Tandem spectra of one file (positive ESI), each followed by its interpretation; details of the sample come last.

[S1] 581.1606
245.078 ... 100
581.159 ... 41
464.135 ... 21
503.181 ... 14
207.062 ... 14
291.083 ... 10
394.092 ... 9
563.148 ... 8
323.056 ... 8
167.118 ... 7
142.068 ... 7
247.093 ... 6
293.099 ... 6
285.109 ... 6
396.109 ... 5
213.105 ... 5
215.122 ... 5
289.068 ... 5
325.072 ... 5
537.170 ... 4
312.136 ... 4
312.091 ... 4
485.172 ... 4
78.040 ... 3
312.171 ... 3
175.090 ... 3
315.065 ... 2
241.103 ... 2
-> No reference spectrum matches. Tentative formulas, best first: C29H29N2O9S+, score 0.14. Eluted at 3.7 min.

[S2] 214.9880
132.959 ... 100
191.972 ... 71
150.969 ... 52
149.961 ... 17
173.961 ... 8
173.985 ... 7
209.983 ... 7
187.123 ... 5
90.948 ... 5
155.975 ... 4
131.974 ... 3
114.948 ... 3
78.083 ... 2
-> Reads as inorganic or metal-containing ion. Confidence 0.80. Eluted at 4.3 min.

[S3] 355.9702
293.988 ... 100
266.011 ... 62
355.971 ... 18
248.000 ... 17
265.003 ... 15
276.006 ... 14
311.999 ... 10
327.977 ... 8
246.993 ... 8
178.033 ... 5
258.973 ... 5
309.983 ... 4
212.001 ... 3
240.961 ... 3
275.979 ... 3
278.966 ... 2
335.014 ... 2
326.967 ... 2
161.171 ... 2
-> Reads as iron adduct ion (FeC11H10NO9+). Confidence 0.54. Eluted at 5.6 min.

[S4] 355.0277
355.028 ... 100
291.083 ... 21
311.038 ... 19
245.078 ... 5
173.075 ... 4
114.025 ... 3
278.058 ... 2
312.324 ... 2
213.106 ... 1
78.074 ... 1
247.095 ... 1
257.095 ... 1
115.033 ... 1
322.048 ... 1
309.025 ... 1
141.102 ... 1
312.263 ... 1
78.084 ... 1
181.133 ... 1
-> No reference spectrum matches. Tentative formulas, best first: C10H15N2O8S2+, score 0.24. Losses from the precursor: CO2 to 311.038. Eluted at 4.9 min.

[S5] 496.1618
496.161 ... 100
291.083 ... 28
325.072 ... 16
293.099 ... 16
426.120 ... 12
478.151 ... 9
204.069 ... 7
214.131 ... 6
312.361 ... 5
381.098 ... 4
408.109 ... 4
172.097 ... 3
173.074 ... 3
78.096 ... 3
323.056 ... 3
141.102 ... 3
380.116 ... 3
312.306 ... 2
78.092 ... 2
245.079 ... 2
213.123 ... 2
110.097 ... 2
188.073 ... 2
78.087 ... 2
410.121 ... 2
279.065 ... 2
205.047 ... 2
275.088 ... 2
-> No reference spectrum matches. Formula: undetermined. Losses from the precursor: H2O to 478.151. Eluted at 5.0 min.

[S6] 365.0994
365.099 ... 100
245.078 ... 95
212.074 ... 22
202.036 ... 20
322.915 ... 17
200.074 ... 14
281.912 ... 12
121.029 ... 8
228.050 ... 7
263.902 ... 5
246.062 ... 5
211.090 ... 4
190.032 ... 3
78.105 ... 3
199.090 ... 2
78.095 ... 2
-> Tentative composition C17H21N2O3S2+. This spectrum alone may not be enough to confirm it. Confidence 0.57. Eluted at 4.4 min.
Peaks: 121.029 C7H5O2+; 200.074 C9H14NO2S+; 202.036 C8H12NOS2+; 211.090 C10H15N2OS+; 212.074 C10H14NO2S+; 228.050 C10H14NOS2+; 245.078 C10H17N2OS2+; 246.062 C10H16NO2S2+; 365.099 C17H21N2O3S2+ (precursor)

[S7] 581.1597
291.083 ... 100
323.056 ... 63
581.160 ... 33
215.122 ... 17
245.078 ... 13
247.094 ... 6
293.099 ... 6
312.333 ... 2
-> The ion at 291.083 would be the monomer if this is a proton-bound dimer. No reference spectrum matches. Tentative formulas, best first: C29H29N2O9S+, score 0.20. Eluted at 4.2 min.

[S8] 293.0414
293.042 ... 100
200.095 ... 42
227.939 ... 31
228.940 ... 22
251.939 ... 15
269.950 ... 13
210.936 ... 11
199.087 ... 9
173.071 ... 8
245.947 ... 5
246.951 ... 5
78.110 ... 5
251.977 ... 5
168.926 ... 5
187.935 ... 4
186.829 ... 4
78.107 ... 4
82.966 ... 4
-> Reads as inorganic or metal-containing ion. Confidence 0.65. Eluted at 5.2 min.

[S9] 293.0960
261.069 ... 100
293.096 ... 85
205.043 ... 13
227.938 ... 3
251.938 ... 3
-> Tentative composition C14H17N2O3S+. Confidence 0.78. Eluted at 3.8 min.
Peaks: 205.043 C10H9N2OS+ loss of C4H8O2; 261.069 C13H13N2O2S+ loss of CH4O; 293.096 C14H17N2O3S+ (precursor)
Structure candidates for C14H16N2O3S [M+H]+, most likely first: COC(=O)C(C)Sc1nccn1-c1cccc(OC)c1: 25%; COC(=O)C(C)Sc1nccn1-c1ccc(OC)cc1: 4%; none of these: 71%

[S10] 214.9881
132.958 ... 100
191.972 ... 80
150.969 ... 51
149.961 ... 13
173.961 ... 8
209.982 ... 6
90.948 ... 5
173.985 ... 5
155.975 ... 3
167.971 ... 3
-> Reads as inorganic or metal-containing ion. Confidence 0.80. Eluted at 1.0 min.

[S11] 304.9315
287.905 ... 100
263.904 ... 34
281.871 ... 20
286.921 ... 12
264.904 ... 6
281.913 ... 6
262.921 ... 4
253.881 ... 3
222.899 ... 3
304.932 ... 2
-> Reads as inorganic or metal-containing ion. Confidence 0.80. Eluted at 0.4 min.

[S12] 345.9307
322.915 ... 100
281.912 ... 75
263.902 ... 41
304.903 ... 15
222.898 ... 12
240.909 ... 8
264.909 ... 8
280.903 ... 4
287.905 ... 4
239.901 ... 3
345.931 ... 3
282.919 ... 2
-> Reads as inorganic or metal-containing ion. Confidence 0.80. Eluted at 5.6 min.

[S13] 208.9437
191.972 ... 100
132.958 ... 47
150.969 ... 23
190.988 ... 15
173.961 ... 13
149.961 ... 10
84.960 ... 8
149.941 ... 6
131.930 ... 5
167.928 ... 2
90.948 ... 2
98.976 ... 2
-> Reads as inorganic or metal-containing ion. Confidence 0.80. Eluted at 0.4 min.

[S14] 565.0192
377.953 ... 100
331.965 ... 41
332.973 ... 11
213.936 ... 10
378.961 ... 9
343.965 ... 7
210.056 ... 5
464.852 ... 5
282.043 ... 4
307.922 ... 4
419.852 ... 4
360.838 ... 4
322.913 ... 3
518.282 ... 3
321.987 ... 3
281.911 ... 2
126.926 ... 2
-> Reads as inorganic or metal-containing ion. Confidence 0.80. Eluted at 5.6 min.

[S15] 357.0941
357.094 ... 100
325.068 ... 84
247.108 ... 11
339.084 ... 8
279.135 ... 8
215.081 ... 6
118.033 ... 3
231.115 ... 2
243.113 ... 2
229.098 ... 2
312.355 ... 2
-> Ion C15H21N2O4S2+, likely [M+H]+ of C15H20N2O4S2; structure open. Confidence 0.70. Eluted at 4.8 min.
Peaks: 215.081 C12H11N2O2+; 247.108 C13H15N2O3+; 279.135 C14H19N2O4+ loss of CH2S2; 325.068 C14H17N2O3S2+ loss of CH4O; 339.084 C15H19N2O3S2+ loss of H2O; 357.094 C15H21N2O4S2+ (precursor)
Structure candidates for C15H20N2O4S2 [M+H]+, most likely first: bisdethiobis(methylthio)gliotoxin, CSC1(CO)C(=O)N2C3C(=CC=CC3O)CC2(SC)C(=O)N1C: 7%; COCCN1C(=S)N(c2ccccc2OC)C2CS(=O)(=O)CC21: 4%; none of these: 89%

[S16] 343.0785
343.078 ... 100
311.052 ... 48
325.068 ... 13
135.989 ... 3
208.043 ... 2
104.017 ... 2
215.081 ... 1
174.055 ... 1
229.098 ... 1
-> Ion C14H19N2O4S2+, likely [M+H]+ of C14H18N2O4S2; structure open. Confidence 0.74. Eluted at 4.5 min.
Peaks: 104.017 C3H6NOS+; 135.989 C3H6NOS2+; 208.043 C10H10NO2S+; 311.052 C13H15N2O3S2+ loss of CH4O; 325.068 C14H17N2O3S2+ loss of H2O; 343.078 C14H19N2O4S2+ (precursor)

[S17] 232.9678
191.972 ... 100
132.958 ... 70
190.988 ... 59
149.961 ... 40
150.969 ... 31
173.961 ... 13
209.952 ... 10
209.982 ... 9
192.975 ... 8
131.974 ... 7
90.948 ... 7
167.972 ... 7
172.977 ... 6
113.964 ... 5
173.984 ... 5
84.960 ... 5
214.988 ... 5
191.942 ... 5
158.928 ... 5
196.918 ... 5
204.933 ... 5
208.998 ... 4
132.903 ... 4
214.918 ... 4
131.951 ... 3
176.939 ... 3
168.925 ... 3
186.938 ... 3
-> Reads as inorganic or metal-containing ion. Confidence 0.80. Eluted at 0.4 min.

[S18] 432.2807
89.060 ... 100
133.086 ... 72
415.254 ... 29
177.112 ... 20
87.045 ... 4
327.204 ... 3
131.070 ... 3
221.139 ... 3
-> [M+NH4]+ of C18H38O10, probably Nonaethylene glycol, OCCOCCOCCOCCOCCOCCOCCOCCOCCO. Likely class: Organooxygen compounds. Confidence 0.88. Eluted at 4.5 min.
Peaks: 87.045 C4H7O2+; 89.060 C4H9O2+ (piece *CCOCCO); 133.086 C6H13O3+ (piece *CCOCCOCCO); 177.112 C8H17O4+ (piece *CCOCCOCCOCCO); 415.254 C18H39O10+ loss of NH3
Structure candidates for C18H38O10 [M+NH4]+, most likely first: Nonaethylene glycol, OCCOCCOCCOCCOCCOCCOCCOCCOCCO: 88%; none of these: 12%

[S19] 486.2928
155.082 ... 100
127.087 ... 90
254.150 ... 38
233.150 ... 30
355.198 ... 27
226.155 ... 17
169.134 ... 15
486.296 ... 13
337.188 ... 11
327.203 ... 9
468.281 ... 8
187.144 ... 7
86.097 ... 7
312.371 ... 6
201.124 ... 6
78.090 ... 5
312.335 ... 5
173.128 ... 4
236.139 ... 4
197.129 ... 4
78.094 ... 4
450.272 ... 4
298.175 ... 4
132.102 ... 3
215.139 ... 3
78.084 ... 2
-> Ion C22H40N5O7+, likely [M+H]+ of C22H39N5O7; structure open. Confidence 0.77. Eluted at 4.3 min.
Peaks: 86.097 C5H12N+; 127.087 C6H11N2O+; 155.082 C7H11N2O2+; 169.134 C9H17N2O+; 173.128 C8H17N2O2+; 187.144 C9H19N2O2+; 197.129 C10H17N2O2+; 201.124 C9H17N2O3+; 226.155 C11H20N3O2+; 233.150 C10H21N2O4+; 236.139 C12H18N3O2+; 254.150 C12H20N3O3+; 327.203 C15H27N4O4+; 337.188 C16H25N4O4+; 355.198 C16H27N4O5+; 468.281 C22H38N5O6+ loss of H2O; 486.296 C22H40N5O7+ (precursor)

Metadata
Organism: Escherichia coli
MS platform: Q Exactive
Study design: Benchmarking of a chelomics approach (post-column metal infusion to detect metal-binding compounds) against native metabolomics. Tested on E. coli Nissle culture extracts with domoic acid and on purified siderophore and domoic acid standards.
Treatment: domoic acid
Method: with iron addition
Material: culture extract
Strain: Nissle
Project: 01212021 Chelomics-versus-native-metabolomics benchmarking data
